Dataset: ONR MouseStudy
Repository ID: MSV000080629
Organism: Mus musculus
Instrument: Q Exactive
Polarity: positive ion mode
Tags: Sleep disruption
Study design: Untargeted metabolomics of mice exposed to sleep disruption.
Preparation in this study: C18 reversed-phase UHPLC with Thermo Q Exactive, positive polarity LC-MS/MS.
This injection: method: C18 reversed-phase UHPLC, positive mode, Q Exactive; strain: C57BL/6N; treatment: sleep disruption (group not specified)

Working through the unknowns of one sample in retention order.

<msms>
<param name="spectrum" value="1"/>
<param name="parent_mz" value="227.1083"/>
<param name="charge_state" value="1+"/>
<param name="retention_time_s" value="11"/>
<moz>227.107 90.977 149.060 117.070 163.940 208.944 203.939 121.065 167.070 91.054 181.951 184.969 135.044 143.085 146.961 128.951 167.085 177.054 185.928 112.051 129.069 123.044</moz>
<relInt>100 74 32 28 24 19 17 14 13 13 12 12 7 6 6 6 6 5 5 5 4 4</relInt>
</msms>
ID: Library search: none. No formula scored well. Fragments with one fitting formula: 143.085 C11H11+, 121.065 C8H9O+, 117.070 C9H9+, 91.054 C7H7+.

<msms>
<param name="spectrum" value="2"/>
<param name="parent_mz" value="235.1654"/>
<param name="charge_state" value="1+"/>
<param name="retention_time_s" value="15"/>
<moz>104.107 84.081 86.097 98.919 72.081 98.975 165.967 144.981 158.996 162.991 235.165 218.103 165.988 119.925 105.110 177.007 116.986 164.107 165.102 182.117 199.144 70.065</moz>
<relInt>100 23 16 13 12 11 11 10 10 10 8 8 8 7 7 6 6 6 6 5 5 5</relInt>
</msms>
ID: C10H23N2O4+; most likely C10H22N2O4 as [M+H]+. No structure assigned. This scan alone may not settle the call. Estimated probability 0.90.
Peak assignments: 235.165 = precursor; 199.144 = C10H19N2O2+; 182.117 = C10H16NO2+; 165.102 = C9H13N2O+; 164.107 = C10H14NO+; 104.107 = C5H14NO+; 86.097 = C5H12N+; 84.081 = C5H10N+; 72.081 = C4H10N+; 70.065 = C4H8N+

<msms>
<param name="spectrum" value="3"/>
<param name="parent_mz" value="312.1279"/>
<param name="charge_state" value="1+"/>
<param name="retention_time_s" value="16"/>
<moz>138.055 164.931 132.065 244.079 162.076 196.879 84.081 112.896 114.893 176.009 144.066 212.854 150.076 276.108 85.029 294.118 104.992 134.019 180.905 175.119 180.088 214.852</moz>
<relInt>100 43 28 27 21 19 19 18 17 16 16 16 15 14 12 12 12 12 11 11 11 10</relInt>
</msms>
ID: Ion formula probably C11H22NO9+. Estimated probability 0.55.
Peak assignments: 294.118 = C11H20NO8+; 276.108 = C11H18NO7+; 180.088 = C6H14NO5+; 162.076 = C6H12NO4+; 150.076 = C5H12NO4+; 144.066 = C6H10NO3+; 138.055 = C7H8NO2+; 132.065 = C5H10NO3+; 85.029 = C4H5O2+; 84.081 = C5H10N+

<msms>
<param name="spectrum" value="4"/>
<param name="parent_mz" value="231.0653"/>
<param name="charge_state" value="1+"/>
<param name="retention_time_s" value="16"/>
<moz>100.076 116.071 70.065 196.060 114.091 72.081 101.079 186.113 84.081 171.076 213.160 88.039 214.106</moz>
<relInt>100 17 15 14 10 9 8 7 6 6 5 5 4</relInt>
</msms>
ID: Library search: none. No formula scored well. Fragments with one fitting formula: 171.076 C7H11N2O3+, 116.071 C5H10NO2+, 84.081 C5H10N+, 72.081 C4H10N+, 70.065 C4H8N+.

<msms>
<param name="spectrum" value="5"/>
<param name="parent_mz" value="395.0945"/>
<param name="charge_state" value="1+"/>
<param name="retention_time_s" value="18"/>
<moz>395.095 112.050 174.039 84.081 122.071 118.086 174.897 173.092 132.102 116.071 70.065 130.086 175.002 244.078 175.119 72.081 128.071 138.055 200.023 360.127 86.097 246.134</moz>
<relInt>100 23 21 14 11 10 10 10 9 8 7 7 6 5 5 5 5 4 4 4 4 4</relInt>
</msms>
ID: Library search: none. Formula candidates: C14H15N6O8+ (87% of fragment height). Fragments with one fitting formula: 173.092 C7H13N2O3+, 138.055 C7H8NO2+, 132.102 C6H14NO2+, 128.071 C6H10NO2+, 118.086 C5H12NO2+, 116.071 C5H10NO2+, 112.050 C4H6N3O+, 86.097 C5H12N+, 84.081 C5H10N+, 72.081 C4H10N+, 70.065 C4H8N+.

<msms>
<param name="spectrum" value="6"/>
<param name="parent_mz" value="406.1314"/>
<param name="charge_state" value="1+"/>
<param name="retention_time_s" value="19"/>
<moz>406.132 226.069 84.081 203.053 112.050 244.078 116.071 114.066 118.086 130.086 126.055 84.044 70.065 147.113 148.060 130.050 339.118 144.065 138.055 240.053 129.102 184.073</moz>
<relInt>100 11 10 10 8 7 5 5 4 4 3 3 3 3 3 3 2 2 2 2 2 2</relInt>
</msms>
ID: [M+Na]+ of C14H25NO11; probably Gal.beta.1-4GlcNAc, CC(=O)NC1C(O)OC(CO)C(OC2OC(CO)C(O)C(O)C2O)C1O or a near isomer. Estimated probability 0.72.
Peak assignments: 406.132 = precursor; 244.078 = C8H15NNaO6+; 226.069 = C8H13NNaO5+; 203.053 = C6H12NaO6+; 148.060 = C5H10NO4+; 144.065 = C6H10NO3+; 138.055 = C7H8NO2+; 130.086 = C6H12NO2+; 130.050 = C5H8NO3+; 126.055 = C6H8NO2+; 118.086 = C5H12NO2+; 116.071 = C5H10NO2+; 84.081 = C5H10N+; 84.044 = C4H6NO+; 70.065 = C4H8N+

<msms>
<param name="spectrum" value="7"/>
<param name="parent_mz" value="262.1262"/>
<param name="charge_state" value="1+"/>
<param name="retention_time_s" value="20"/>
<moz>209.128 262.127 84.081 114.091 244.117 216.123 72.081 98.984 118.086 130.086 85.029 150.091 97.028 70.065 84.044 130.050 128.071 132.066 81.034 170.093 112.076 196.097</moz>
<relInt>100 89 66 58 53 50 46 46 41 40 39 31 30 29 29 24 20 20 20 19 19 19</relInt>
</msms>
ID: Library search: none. No formula scored well. Fragments with one fitting formula: 150.091 C9H12NO+, 118.086 C5H12NO2+, 84.081 C5H10N+, 84.044 C4H6NO+, 81.034 C5H5O+, 72.081 C4H10N+, 70.065 C4H8N+.

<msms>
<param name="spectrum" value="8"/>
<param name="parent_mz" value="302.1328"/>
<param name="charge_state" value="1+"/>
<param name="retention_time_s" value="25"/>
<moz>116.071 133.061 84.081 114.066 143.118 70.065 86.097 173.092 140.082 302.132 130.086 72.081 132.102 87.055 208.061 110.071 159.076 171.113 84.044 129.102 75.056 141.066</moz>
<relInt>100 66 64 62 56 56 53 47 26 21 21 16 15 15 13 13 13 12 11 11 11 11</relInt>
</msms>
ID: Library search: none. Formula candidates: C12H20N3O6+ (100% of fragment height). Fragments with one fitting formula: 173.092 C7H13N2O3+, 159.076 C6H11N2O3+, 141.066 C6H9N2O2+, 140.082 C6H10N3O+, 132.102 C6H14NO2+, 130.086 C6H12NO2+, 129.102 C6H13N2O+, 116.071 C5H10NO2+, 114.066 C4H8N3O+, 110.071 C5H8N3+, 87.055 C3H7N2O+, 86.097 C5H12N+, 84.081 C5H10N+, 84.044 C4H6NO+, 75.056 C2H7N2O+, 72.081 C4H10N+, 70.065 C4H8N+.

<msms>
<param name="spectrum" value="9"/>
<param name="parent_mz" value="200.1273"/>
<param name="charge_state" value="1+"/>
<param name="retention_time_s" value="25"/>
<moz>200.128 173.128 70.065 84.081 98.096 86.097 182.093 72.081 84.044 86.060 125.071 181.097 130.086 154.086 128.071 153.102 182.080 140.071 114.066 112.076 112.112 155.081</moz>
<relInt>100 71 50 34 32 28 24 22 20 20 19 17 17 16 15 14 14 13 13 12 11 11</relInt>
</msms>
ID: Composition C10H18NO3+; not identified further. Estimated probability 0.99.
Peak assignments: 200.128 = precursor; 154.086 = C8H12NO2+; 140.071 = C7H10NO2+; 130.086 = C6H12NO2+; 128.071 = C6H10NO2+; 112.112 = C7H14N+; 112.076 = C6H10NO+; 98.096 = C6H12N+; 86.097 = C5H12N+; 86.060 = C4H8NO+; 84.081 = C5H10N+; 84.044 = C4H6NO+; 72.081 = C4H10N+; 70.065 = C4H8N+

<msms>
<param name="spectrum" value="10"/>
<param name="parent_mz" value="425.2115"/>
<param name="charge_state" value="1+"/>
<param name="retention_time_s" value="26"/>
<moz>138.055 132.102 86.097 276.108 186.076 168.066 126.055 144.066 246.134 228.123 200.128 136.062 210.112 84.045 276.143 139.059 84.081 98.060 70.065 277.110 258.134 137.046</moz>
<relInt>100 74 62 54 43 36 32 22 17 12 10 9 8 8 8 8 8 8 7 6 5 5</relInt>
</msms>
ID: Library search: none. No formula scored well. Fragments with one fitting formula: 144.066 C6H10NO3+, 138.055 C7H8NO2+, 132.102 C6H14NO2+, 126.055 C6H8NO2+, 98.060 C5H8NO+, 86.097 C5H12N+, 84.081 C5H10N+, 84.045 C4H6NO+, 70.065 C4H8N+.

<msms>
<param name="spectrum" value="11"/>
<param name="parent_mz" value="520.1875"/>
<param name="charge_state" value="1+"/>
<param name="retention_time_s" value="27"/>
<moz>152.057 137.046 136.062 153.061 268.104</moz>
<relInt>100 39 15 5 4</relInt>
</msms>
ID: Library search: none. No formula scored well.

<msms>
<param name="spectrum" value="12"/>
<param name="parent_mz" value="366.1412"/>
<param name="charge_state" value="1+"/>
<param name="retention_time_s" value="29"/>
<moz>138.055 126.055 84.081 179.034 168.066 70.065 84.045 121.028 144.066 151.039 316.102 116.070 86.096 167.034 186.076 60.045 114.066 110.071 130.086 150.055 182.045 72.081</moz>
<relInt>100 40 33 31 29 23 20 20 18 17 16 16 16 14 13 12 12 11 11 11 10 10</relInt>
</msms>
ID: Ion formula probably C14H24NO10+. Estimated probability 0.76.
Peak assignments: 316.102 = C13H18NO8+; 186.076 = C8H12NO4+; 182.045 = C8H8NO4+; 179.034 = C9H7O4+; 168.066 = C8H10NO3+; 167.034 = C8H7O4+; 151.039 = C8H7O3+; 150.055 = C8H8NO2+; 144.066 = C6H10NO3+; 138.055 = C7H8NO2+; 130.086 = C6H12NO2+; 126.055 = C6H8NO2+; 121.028 = C7H5O2+; 116.070 = C5H10NO2+; 86.096 = C5H12N+; 84.081 = C5H10N+; 84.045 = C4H6NO+; 72.081 = C4H10N+; 70.065 = C4H8N+; 60.045 = C2H6NO+

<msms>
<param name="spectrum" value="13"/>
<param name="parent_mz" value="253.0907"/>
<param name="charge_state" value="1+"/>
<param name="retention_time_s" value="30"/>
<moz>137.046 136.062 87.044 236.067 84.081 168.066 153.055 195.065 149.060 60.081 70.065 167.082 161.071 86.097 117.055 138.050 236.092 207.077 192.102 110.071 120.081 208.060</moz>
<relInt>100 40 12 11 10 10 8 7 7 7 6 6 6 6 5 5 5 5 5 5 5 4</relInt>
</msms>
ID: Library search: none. No formula scored well. Fragments with one fitting formula: 153.055 C8H9O3+, 117.055 C5H9O3+, 87.044 C4H7O2+, 70.065 C4H8N+, 60.081 C3H10N+.

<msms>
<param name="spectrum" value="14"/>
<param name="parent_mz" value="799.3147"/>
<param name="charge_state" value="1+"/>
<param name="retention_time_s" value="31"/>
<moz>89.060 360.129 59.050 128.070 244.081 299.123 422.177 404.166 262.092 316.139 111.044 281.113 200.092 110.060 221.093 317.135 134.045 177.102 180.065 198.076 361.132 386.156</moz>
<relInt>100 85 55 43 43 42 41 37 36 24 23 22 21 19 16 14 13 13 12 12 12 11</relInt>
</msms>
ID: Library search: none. No formula scored well. Fragments with one fitting formula: 89.060 C4H9O2+, 59.050 C3H7O+.

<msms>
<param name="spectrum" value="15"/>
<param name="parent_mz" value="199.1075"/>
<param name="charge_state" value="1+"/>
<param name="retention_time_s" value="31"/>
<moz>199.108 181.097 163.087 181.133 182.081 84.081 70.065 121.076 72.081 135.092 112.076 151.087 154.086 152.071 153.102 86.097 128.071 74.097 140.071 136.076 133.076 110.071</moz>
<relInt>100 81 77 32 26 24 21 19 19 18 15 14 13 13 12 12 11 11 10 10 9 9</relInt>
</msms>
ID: C9H15N2O3+; most likely C9H14N2O3 as [M+H]+. No structure assigned. Estimated probability 0.88.
Peak assignments: 199.108 = precursor; 182.081 = C9H12NO3+; 181.097 = C9H13N2O2+; 163.087 = C9H11N2O+; 154.086 = C8H12NO2+; 153.102 = C8H13N2O+; 152.071 = C8H10NO2+; 151.087 = C8H11N2O+; 140.071 = C7H10NO2+; 136.076 = C8H10NO+; 135.092 = C8H11N2+; 133.076 = C8H9N2+; 128.071 = C6H10NO2+; 121.076 = C7H9N2+; 112.076 = C6H10NO+; 86.097 = C5H12N+; 84.081 = C5H10N+; 74.097 = C4H12N+; 72.081 = C4H10N+; 70.065 = C4H8N+
Candidates for C9H14N2O3 [M+H]+, with the chance of each: 2-Methyl-3-(2',3',4'-trihydroxybutyl)pyrazine, Cc1nccnc1CC(O)C(O)CO (8%); 4-(6-methylpyrazin-2-yl)butane-1,2,3-triol, Cc1cncc(CC(O)C(O)CO)n1 (4%); not listed (88%)
